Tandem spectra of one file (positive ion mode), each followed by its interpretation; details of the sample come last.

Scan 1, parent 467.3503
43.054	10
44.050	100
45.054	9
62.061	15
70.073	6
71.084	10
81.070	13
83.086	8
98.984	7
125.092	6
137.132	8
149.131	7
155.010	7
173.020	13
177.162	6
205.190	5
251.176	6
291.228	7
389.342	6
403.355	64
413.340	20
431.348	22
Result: By mass alone: 137.132 C10H17+, 83.086 C6H11+, 81.070 C6H9+, 62.061 C2H8NO+, 44.050 C2H6N+, 43.054 C3H7+. Candidate ion formulas, none certain: C26H47N2O5+, score 0.13. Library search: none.

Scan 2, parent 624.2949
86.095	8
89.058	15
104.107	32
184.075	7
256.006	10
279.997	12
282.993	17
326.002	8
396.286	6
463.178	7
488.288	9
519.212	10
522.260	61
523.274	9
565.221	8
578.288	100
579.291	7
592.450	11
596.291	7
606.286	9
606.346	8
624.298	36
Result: Mass differences fit CH2O2 to 578.288. By mass alone: 104.107 C5H14NO+, 89.058 C4H9O2+. Formula: undetermined. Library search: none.

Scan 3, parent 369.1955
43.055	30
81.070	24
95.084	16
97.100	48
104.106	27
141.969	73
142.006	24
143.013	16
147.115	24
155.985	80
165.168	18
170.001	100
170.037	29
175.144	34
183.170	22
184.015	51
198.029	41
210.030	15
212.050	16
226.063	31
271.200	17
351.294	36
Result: By mass alone: 104.106 C5H14NO+, 97.100 C7H13+, 81.070 C6H9+, 43.055 C3H7+. Formula: undetermined. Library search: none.

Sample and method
Organism: Homo sapiens
Acquired on: 6545 Q-TOF LC/MS
Study: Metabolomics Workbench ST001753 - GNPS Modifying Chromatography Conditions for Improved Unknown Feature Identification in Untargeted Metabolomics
